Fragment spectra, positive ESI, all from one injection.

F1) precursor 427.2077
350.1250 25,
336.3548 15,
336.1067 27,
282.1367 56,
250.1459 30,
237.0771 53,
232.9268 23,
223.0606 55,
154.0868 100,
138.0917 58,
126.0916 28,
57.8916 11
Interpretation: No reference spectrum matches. Tentative formulas, best first: C20H31N2O8+, score 0.15. RT = 167 s

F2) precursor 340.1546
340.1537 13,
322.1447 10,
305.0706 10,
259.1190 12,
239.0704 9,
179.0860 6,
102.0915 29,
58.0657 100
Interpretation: Best ion formula, uncertain: C20H22NO4+. A better scan would help confirm this. RT = 168 s.
Peak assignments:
- 340.1537 = C20H22NO4+ precursor
- 322.1447 = C20H20NO3+
- 259.1190 = C15H17NO3+•
- 239.0704 = C15H11O3+
- 179.0860 = C14H11+
- 102.0915 = C5H12NO+
- 58.0657 = C3H8N+

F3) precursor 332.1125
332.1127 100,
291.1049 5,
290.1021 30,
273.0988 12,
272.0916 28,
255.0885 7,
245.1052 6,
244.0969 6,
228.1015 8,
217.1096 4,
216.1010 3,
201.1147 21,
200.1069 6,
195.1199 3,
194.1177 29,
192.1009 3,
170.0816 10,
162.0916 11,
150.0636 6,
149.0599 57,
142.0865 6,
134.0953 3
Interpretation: Likely formula C17H17NO6 ([M+H]+, ion C17H18NO6+). A better scan would help confirm this. RT = 168 s.
Peak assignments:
- 332.1127 = C17H18NO6+ precursor
- 290.1021 = C15H16NO5+
- 273.0988 = C15H15NO4+•
- 272.0916 = C15H14NO4+
- 245.1052 = C14H15NO3+•
- 244.0969 = C14H14NO3+
- 228.1015 = C14H14NO2+
- 216.1010 = C13H14NO2+
- 201.1147 = C13H15NO+•
- 200.1069 = C13H14NO+
- 192.1009 = C11H14NO2+
- 170.0816 = C8H12NO3+
- 162.0916 = C10H12NO+
- 149.0599 = C9H9O2+
- 142.0865 = C7H12NO2+

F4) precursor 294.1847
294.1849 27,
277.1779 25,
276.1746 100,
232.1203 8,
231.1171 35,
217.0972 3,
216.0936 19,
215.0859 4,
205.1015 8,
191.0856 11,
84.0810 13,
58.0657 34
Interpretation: Likely E-10-Hydroxyamitriptyline, CN(C)CCC=C1c2ccccc2CC(O)c2ccccc21 (C20H23NO, [M+H]+). Likely class: Dibenzocycloheptenes. RT = 168 s.
Peak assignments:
- 294.1849 = C20H24NO+ precursor
- 276.1746 = C20H22N+
- 231.1171 = C18H15+
- 216.0936 = C17H12+•
- 205.1015 = C16H13+
- 191.0856 = C15H11+
- 84.0810 = C5H10N+
- 58.0657 = C3H8N+ dimethyliminium
Candidates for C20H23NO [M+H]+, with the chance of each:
- E-10-Hydroxyamitriptyline, CN(C)CCC=C1c2ccccc2CC(O)c2ccccc21 (0.73)
- CN(C)CCCC1(O)c2ccccc2C=Cc2ccccc21 (0.05)
- not listed (0.22)

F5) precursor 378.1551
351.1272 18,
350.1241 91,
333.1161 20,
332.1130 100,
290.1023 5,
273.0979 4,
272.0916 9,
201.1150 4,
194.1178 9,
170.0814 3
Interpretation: Best ion formula, uncertain: C19H24NO7+. RT = 169 s.
Peak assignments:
- 350.1241 = C17H20NO7+
- 332.1130 = C17H18NO6+
- 290.1023 = C15H16NO5+
- 272.0916 = C15H14NO4+
- 194.1178 = C11H16NO2+

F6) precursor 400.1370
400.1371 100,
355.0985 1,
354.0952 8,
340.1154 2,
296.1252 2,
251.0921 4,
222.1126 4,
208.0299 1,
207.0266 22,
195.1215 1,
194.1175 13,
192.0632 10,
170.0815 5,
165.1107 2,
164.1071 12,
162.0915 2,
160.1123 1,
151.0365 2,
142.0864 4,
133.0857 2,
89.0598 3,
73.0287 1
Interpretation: Best ion formula, uncertain: C19H23NNaO7+. This ion alone may not settle the call. RT = 169 s.
Peak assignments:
- 400.1371 = C19H23NNaO7+ precursor
- 354.0952 = C17H17NNaO6+
- 340.1154 = C17H19NNaO5+
- 296.1252 = C16H19NNaO3+
- 251.0921 = C13H15O5+
- 222.1126 = C12H16NO3+
- 207.0266 = C8H8NaO5+
- 194.1175 = C11H16NO2+
- 192.0632 = C8H11NNaO3+
- 170.0815 = C8H12NO3+
- 164.1071 = C10H14NO+
- 162.0915 = C10H12NO+
- 160.1123 = C11H14N+
- 151.0365 = C6H8NaO3+
- 142.0864 = C7H12NO2+
- 133.0857 = C6H13O3+
- 89.0598 = C4H9O2+
- 73.0287 = C3H5O2+

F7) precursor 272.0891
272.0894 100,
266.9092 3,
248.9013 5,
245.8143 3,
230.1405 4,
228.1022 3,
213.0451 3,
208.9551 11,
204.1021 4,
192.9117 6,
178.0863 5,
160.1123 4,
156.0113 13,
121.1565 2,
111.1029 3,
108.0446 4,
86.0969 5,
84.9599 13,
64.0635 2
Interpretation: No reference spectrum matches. Formula: undetermined. Small ions: 160.1123 C11H14N+, 86.0969 C5H12N+. Commonly read as 86.0969 (leucine or isoleucine immonium), though other structures fit. RT = 170 s

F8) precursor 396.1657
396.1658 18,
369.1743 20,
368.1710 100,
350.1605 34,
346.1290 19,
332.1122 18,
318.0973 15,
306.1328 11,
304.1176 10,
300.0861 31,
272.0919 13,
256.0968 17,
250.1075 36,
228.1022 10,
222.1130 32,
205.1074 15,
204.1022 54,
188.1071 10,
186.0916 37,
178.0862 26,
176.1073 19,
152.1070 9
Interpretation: Likely formula C19H25NO8 ([M+H]+, ion C19H26NO8+). RT = 170 s.
Peak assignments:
- 396.1658 = C19H26NO8+ precursor
- 368.1710 = C18H26NO7+
- 350.1605 = C18H24NO6+
- 346.1290 = C18H20NO6+
- 332.1122 = C17H18NO6+
- 318.0973 = C16H16NO6+
- 306.1328 = C16H20NO5+
- 304.1176 = C16H18NO5+
- 300.0861 = C16H14NO5+
- 250.1075 = C13H16NO4+
- 228.1022 = C14H14NO2+
- 222.1130 = C12H16NO3+
- 204.1022 = C12H14NO2+
- 188.1071 = C12H14NO+
- 186.0916 = C12H12NO+
- 178.0862 = C10H12NO2+
- 176.1073 = C11H14NO+
- 152.1070 = C9H14NO+

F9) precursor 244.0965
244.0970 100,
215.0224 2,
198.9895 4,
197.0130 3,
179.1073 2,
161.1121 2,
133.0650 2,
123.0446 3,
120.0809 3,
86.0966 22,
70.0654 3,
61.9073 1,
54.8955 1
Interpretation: Best ion formula, uncertain: C14H14NO3+. This ion alone may not settle the call. RT = 171 s

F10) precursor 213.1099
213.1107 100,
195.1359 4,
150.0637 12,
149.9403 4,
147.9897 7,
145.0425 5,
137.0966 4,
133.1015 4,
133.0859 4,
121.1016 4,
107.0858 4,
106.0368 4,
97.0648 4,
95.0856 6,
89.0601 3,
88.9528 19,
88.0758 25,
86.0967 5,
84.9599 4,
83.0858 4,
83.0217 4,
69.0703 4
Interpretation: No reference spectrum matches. Formula: undetermined. Small ions: 89.0601 C4H9O2+, 88.0758 C4H10NO+, 83.0858 C6H11+, 69.0703 C5H9+. RT = 172 s

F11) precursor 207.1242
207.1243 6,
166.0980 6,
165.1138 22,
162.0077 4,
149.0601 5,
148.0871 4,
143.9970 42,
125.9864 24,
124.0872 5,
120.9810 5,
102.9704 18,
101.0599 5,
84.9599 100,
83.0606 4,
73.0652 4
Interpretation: Composition C10H15N4O+; not identified further. This ion alone may not settle the call. Much of the strong signal is not assigned to this ion. RT = 172 s

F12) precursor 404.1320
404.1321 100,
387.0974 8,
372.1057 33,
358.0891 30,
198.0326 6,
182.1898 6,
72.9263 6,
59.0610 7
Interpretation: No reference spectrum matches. Formula: undetermined. Losses from the precursor: CH4O to 372.1057, C2H6O to 358.0891. Small ions: 59.0610 C2H7N2+. RT = 172 s

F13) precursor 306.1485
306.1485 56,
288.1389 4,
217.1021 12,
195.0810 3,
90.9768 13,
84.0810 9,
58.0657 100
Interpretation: Best ion formula, uncertain: C20H20NO2+. RT = 174 s.
Peak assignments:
- 306.1485 = C20H20NO2+ precursor
- 217.1021 = C17H13+
- 84.0810 = C5H10N+
- 58.0657 = C3H8N+

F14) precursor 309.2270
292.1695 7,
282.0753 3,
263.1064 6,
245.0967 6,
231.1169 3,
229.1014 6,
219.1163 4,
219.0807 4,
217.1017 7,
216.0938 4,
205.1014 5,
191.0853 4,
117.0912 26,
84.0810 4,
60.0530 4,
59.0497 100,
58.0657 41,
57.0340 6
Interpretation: Likely formula C15H32O6 ([M+H]+, ion C15H33O6+). A better scan would help confirm this. RT = 174 s.
Peak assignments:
- 117.0912 = C6H13O2+
- 59.0497 = C3H7O+
- 57.0340 = C3H5O+
Candidates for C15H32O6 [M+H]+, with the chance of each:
- PPG (5), CC(O)COC(C)COC(C)COC(C)COC(C)CO (0.24)
- not listed (0.76)

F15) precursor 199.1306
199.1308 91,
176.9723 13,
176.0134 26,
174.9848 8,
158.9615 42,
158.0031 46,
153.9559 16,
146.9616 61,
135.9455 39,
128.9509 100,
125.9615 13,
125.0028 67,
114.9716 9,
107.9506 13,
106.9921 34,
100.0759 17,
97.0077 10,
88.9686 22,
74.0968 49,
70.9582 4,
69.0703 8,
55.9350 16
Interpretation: Best ion formula, uncertain: C9H20NaO3+. This ion alone may not settle the call. Much of the strong signal is not assigned to this ion. RT = 174 s

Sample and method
Sample origin: Mus musculus
MS platform: Q Exactive
Study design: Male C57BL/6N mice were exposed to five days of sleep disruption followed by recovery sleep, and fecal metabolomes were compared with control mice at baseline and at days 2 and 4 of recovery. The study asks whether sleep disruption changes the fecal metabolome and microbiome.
Run details: strain: C57BL/6N; material: feces; run type: standard; method: C18 UHPLC, Q Exactive, positive mode
Data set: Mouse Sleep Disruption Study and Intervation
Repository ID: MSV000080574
